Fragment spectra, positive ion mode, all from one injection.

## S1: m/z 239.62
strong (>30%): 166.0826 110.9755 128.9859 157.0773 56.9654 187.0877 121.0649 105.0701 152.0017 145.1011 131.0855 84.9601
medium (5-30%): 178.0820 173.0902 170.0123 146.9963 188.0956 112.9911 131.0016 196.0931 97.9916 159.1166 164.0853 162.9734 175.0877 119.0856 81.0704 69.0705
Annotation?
Unknown. RT 281 s.

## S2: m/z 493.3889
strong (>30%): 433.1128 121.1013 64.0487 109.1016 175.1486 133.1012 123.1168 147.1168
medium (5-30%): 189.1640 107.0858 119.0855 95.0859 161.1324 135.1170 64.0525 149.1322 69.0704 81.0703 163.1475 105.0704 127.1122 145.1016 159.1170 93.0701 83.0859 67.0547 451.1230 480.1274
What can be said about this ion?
By mass alone: 161.1324 C12H17+, 159.1170 C12H15+, 149.1322 C11H17+, 127.1122 C8H15O+, 119.0855 C9H11+, 109.1016 C8H13+, 107.0858 C8H11+, 105.0704 C8H9+, 95.0859 C7H11+, 93.0701 C7H9+, 83.0859 C6H11+, 81.0703 C6H9+, 69.0704 C5H9+, 67.0547 C5H7+. RT 282 s.

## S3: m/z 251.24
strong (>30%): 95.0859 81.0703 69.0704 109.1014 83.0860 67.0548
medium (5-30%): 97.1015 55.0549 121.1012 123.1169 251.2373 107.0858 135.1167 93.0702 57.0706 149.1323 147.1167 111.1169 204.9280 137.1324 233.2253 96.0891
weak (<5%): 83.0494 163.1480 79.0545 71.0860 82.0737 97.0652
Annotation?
No annotation. RT 284 s.

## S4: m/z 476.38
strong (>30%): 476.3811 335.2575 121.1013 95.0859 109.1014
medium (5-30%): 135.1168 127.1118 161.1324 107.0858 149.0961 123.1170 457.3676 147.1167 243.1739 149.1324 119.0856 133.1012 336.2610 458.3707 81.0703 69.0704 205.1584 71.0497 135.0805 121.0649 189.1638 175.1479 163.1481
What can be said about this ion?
Ion formula probably C30H51O4+. What was isolated is the M+1 isotope of that ion. Confidence 0.67. RT 285 s.

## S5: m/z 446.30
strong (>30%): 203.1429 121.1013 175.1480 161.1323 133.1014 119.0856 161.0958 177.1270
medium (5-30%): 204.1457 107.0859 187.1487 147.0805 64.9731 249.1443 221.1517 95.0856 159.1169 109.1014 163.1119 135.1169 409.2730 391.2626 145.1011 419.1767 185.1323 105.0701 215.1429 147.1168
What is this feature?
By mass alone: 163.1119 C11H15O+, 161.1323 C12H17+, 161.0958 C11H13O+, 159.1169 C12H15+, 119.0856 C9H11+, 109.1014 C8H13+, 107.0859 C8H11+, 105.0701 C8H9+, 95.0856 C7H11+. RT 286 s.

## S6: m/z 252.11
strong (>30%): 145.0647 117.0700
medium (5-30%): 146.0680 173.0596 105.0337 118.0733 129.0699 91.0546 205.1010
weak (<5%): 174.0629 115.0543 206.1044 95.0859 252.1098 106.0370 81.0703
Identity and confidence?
C17H15O2+; most likely C17H14O2 as [M+H]+. No structure assigned. What was isolated is the M+1 isotope of that ion. Confidence 0.86. RT 287 s.

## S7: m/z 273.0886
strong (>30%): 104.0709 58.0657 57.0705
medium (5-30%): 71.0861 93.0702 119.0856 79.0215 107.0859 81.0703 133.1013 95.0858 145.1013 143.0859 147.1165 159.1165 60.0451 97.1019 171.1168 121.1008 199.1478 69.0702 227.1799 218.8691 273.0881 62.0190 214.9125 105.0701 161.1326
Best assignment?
By mass alone: 161.1326 C12H17+, 159.1165 C12H15+, 143.0859 C11H11+, 119.0856 C9H11+, 107.0859 C8H11+, 105.0701 C8H9+, 104.0709 C4H10NO2+, 95.0858 C7H11+, 93.0702 C7H9+, 81.0703 C6H9+, 71.0861 C5H11+, 69.0702 C5H9+, 57.0705 C4H9+. RT 288 s.

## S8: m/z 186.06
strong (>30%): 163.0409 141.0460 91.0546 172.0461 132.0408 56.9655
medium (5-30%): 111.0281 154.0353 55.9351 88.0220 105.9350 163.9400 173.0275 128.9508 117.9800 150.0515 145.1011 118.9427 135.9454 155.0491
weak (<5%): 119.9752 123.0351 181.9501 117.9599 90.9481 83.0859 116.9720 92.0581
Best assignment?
By mass alone: 91.0546 C7H7+. RT 288 s.

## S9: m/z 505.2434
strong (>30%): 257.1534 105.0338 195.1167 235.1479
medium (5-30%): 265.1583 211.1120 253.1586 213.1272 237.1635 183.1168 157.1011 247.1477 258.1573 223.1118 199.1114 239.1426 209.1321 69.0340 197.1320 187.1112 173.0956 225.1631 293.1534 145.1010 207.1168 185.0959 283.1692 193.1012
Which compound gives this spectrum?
By mass alone: 157.1011 C12H13+, 69.0340 C4H5O+. RT 288 s.

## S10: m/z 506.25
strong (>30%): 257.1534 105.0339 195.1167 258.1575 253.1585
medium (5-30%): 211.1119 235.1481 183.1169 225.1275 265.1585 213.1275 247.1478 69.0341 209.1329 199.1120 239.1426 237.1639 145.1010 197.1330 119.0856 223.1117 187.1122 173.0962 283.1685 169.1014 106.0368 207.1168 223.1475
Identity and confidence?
By mass alone: 169.1014 C13H13+, 119.0856 C9H11+. RT 289 s.

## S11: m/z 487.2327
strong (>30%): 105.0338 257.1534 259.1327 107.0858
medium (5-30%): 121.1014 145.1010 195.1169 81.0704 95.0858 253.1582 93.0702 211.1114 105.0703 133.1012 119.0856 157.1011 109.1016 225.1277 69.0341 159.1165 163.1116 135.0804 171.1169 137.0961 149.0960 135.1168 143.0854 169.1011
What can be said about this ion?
By mass alone: 171.1169 C13H15+, 169.1011 C13H13+, 163.1116 C11H15O+, 159.1165 C12H15+, 157.1011 C12H13+, 149.0960 C10H13O+, 143.0854 C11H11+, 137.0961 C9H13O+, 135.0804 C9H11O+, 119.0856 C9H11+, 109.1016 C8H13+, 107.0858 C8H11+, 105.0703 C8H9+, 95.0858 C7H11+, 93.0702 C7H9+, 81.0704 C6H9+, 69.0341 C4H5O+. RT 292 s.

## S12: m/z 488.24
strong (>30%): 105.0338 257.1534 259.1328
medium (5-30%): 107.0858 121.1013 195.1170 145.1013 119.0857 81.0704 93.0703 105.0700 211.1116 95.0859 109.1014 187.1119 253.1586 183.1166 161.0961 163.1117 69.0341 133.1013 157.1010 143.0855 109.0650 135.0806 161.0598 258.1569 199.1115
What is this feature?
By mass alone: 163.1117 C11H15O+, 157.1010 C12H13+, 143.0855 C11H11+, 135.0806 C9H11O+, 119.0857 C9H11+, 109.1014 C8H13+, 109.0650 C7H9O+, 107.0858 C8H11+, 105.0700 C8H9+, 95.0859 C7H11+, 93.0703 C7H9+, 81.0704 C6H9+, 69.0341 C4H5O+. RT 293 s.

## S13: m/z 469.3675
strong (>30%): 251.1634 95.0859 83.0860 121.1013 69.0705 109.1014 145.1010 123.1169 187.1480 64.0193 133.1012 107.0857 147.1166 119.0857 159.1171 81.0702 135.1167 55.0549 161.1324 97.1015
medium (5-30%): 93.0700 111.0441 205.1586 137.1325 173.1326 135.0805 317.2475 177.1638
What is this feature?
By mass alone: 173.1326 C13H17+, 161.1324 C12H17+, 159.1171 C12H15+, 137.1325 C10H17+, 135.0805 C9H11O+, 119.0857 C9H11+, 111.0441 C6H7O2+, 109.1014 C8H13+, 107.0857 C8H11+, 97.1015 C7H13+, 95.0859 C7H11+, 93.0700 C7H9+, 83.0860 C6H11+, 81.0702 C6H9+, 69.0705 C5H9+. RT 294 s.

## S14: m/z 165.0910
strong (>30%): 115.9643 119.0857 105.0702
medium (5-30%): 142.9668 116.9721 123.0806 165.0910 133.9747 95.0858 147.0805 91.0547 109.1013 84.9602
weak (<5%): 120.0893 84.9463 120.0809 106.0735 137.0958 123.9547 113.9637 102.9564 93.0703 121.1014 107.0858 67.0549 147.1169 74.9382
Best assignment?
By mass alone: 123.0806 C8H11O+, 119.0857 C9H11+, 109.1013 C8H13+, 105.0702 C8H9+, 95.0858 C7H11+, 91.0547 C7H7+. RT 297 s.

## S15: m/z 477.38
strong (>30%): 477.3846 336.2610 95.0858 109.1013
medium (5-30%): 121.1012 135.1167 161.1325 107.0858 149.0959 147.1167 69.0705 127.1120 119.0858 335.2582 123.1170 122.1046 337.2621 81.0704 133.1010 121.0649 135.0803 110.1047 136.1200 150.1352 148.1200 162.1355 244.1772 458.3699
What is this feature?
By mass alone: 161.1325 C12H17+, 149.0959 C10H13O+, 135.0803 C9H11O+, 127.1120 C8H15O+, 121.0649 C8H9O+, 119.0858 C9H11+, 109.1013 C8H13+, 107.0858 C8H11+, 95.0858 C7H11+, 81.0704 C6H9+, 69.0705 C5H9+. RT 299 s.

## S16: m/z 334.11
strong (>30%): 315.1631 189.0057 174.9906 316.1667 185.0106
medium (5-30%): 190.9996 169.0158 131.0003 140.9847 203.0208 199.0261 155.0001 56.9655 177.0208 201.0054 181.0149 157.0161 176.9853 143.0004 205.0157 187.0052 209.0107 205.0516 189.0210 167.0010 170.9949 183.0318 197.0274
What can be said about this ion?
Not annotated. RT 321 s.

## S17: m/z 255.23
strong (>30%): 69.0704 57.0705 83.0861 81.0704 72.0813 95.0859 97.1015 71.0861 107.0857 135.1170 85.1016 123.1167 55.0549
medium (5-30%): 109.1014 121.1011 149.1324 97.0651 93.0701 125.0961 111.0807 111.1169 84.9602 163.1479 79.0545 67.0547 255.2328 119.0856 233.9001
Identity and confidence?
By mass alone: 125.0961 C8H13O+, 111.1169 C8H15+. RT 328 s.

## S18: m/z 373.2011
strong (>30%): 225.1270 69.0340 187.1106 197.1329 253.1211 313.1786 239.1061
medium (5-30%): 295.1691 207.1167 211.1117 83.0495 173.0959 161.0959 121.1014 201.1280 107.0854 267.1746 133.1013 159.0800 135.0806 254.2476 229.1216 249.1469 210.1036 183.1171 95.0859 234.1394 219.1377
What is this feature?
By mass alone: 161.0959 C11H13O+, 135.0806 C9H11O+, 107.0854 C8H11+, 95.0859 C7H11+, 83.0495 C5H7O+, 69.0340 C4H5O+. RT 331 s.

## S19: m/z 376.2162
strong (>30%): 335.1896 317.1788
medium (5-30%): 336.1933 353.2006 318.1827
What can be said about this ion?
Unknown. RT 342 s.

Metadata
Species: Euphorbiaceae
Acquired on: Q-Exactive Plus
Preparation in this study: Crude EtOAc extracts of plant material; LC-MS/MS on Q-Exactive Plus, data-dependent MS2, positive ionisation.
Method: Q-Exactive Plus, ddMS2, positive mode
Extract: ethyl acetate
Setting: New Caledonia
Material: plant crude extract
Title: New Caledonian Euphorbiaceae part2
